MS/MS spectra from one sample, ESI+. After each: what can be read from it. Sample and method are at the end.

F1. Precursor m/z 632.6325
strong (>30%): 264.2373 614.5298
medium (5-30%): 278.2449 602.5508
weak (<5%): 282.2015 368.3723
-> Composition C42H82NO2+; not identified further. A better scan would help confirm this. Much of the strong signal is not assigned to this ion. Eluted at 25.1 min.

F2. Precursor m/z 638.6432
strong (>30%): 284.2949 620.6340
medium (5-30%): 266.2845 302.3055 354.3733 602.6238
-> Likely the lipid Cer 41:0;O2 (C41H83NO3, [M+H]+). Confidence 0.82. Eluted at 25.2 min.
Peak assignments: 266.2845 C18H36N+ | 284.2949 C18H38NO+ | 302.3055 C18H40NO2+ | 354.3733 C23H48NO+ | 602.6238 C41H80NO+ loss of 2 H2O | 620.6340 C41H82NO2+ loss of H2O

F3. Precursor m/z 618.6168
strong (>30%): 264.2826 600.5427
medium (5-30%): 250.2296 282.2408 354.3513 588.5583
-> Composition C41H80NO2+; not identified further. A better scan would help confirm this. Much of the strong signal is not assigned to this ion. Eluted at 24.8 min.

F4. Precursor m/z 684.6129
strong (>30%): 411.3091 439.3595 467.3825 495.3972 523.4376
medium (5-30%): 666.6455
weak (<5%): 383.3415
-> Best ion formula, uncertain: C41H82NO6+. A better scan would help confirm this. Much of the strong signal is not assigned to this ion. Eluted at 25.2 min.

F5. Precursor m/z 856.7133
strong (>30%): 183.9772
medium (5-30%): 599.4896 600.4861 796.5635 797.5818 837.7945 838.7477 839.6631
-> Best ion formula, uncertain: C50H99NO7P+. A better scan would help confirm this. Confidence 0.75. Eluted at 25.0 min.

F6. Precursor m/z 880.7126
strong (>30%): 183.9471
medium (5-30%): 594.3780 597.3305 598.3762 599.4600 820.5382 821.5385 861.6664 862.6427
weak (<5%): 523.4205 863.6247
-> Best ion formula, uncertain: C52H99NO7P+. Much of the strong signal is not assigned to this ion. Eluted at 24.8 min.

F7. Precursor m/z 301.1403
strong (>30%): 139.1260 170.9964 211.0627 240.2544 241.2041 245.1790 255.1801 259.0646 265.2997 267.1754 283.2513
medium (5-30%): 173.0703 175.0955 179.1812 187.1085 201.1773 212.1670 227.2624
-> Best ion formula, uncertain: C16H22NaO4+. Eluted at 25.0 min.

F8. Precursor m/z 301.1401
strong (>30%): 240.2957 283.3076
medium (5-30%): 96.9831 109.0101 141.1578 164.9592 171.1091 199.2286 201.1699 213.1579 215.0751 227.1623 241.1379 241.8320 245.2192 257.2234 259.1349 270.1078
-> Best ion formula, uncertain: C16H22NaO4+. A better scan would help confirm this. Eluted at 24.6 min.

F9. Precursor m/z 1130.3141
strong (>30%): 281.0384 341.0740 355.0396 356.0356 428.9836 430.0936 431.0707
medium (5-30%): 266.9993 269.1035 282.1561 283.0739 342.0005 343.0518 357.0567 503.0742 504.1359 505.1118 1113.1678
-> Likely siloxane background ion. A better scan would help confirm this. Confidence 0.93. Eluted at 25.4 min.

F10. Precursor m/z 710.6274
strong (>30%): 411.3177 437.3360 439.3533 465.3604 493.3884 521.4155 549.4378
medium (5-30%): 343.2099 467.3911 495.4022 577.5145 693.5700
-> Composition C43H84NO6+; not identified further. A better scan would help confirm this. Much of the strong signal is not assigned to this ion. Eluted at 25.2 min.

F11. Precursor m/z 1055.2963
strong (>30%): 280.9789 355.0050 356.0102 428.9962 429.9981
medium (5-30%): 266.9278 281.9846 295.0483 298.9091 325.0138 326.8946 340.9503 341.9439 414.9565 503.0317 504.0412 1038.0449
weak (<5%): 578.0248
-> Likely siloxane background ion. A better scan would help confirm this. Confidence 0.93. Eluted at 25.0 min.

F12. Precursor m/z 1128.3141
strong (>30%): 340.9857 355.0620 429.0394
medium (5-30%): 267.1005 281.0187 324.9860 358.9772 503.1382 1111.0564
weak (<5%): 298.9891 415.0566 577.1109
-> Likely siloxane background ion. A better scan would help confirm this. Confidence 0.93. Eluted at 25.4 min.

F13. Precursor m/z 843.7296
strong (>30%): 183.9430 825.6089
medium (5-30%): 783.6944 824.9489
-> Best ion formula, uncertain: C49H100N2O6P+. A better scan would help confirm this. Much of the strong signal is not assigned to this ion. Eluted at 25.1 min.

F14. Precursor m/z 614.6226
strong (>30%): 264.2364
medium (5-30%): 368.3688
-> Composition C42H80NO+; not identified further. A better scan would help confirm this. Much of the strong signal is not assigned to this ion. Eluted at 25.3 min.

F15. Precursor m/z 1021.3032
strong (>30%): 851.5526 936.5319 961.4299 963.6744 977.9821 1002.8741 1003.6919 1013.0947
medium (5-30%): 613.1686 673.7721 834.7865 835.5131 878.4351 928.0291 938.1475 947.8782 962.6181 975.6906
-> Best ion formula, uncertain: C47H54N2NaO22+. This ion alone may not settle the call. Eluted at 24.6 min.

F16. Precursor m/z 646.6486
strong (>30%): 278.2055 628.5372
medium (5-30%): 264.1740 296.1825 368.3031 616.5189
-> Composition C43H84NO2+; not identified further. A better scan would help confirm this. Much of the strong signal is not assigned to this ion. Eluted at 25.5 min.

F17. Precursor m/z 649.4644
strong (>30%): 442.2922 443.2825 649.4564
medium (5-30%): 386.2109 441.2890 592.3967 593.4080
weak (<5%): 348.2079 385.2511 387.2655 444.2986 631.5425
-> Best ion formula, uncertain: C42H64O3P+. What was isolated is the M+2 isotope of that ion. Eluted at 24.6 min.

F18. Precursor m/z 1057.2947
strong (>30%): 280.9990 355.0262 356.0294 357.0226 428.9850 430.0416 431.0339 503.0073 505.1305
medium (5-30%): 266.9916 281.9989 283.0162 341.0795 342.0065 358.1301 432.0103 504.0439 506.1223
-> Likely siloxane background ion. A better scan would help confirm this. Confidence 0.93. Eluted at 25.0 min.

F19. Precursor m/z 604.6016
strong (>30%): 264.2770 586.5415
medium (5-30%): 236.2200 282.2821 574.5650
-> Composition C40H78NO2+; not identified further. A better scan would help confirm this. Much of the strong signal is not assigned to this ion. Eluted at 24.6 min.

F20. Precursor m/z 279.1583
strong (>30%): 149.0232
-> Ion C16H23O4+, likely [M+H]+ of C16H22O4; structure open. Class: Benzene and substituted derivatives. Confidence 0.82. Eluted at 25.1 min.
Structure candidates for C16H22O4 [M+H]+, most likely first: Dibutyl phthalate, CCCCOC(=O)c1ccccc1C(=O)OCCCC (0.27) | Octyl hydrogen phthalate, CCCCCCCCOC(=O)c1ccccc1C(=O)O (0.07) | Diisobutyl phthalate, CC(C)COC(=O)c1ccccc1C(=O)OCC(C)C (0.06) | not listed (0.60)
Peak assignments: 149.0232 C8H5O3+ loss of C8H18O

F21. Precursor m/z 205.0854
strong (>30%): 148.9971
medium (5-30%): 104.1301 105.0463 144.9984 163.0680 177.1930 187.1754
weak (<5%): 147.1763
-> Best ion formula, uncertain: C12H13O3+. A better scan would help confirm this. Much of the strong signal is not assigned to this ion. Eluted at 24.7 min.

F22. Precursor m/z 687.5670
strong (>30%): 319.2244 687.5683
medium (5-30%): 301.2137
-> Ion C45H76NaO3+, likely [M+Na]+ of C45H76O3; structure open. Class: Steroids and steroid derivatives. Confidence 0.73. Eluted at 25.4 min.
Peak assignments: 301.2137 C18H30NaO2+ | 319.2244 C18H32NaO3+ | 687.5683 C45H76NaO3+ precursor

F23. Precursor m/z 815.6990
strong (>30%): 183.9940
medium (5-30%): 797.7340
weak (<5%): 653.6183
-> Best ion formula, uncertain: C47H96N2O6P+. Eluted at 24.7 min.

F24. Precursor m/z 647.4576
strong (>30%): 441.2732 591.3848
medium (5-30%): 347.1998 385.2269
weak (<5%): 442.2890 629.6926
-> Composition C42H64O3P+; not identified further. A better scan would help confirm this. Eluted at 24.7 min.

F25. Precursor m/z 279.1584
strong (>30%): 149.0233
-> Ion C16H23O4+, likely [M+H]+ of C16H22O4; structure open. Class: Benzene and substituted derivatives. Confidence 0.82. Eluted at 24.6 min.
Structure candidates for C16H22O4 [M+H]+, most likely first: Dibutyl phthalate, CCCCOC(=O)c1ccccc1C(=O)OCCCC (0.27) | Octyl hydrogen phthalate, CCCCCCCCOC(=O)c1ccccc1C(=O)O (0.05) | Diisobutyl phthalate, CC(C)COC(=O)c1ccccc1C(=O)OCC(C)C (0.05) | not listed (0.63)
Peak assignments: 149.0233 C8H5O3+ loss of C8H18O

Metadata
Instrument: LTQ Velos ETD
Method: LC-MS/MS lipidomics positive mode
Run type: pooled QC
Data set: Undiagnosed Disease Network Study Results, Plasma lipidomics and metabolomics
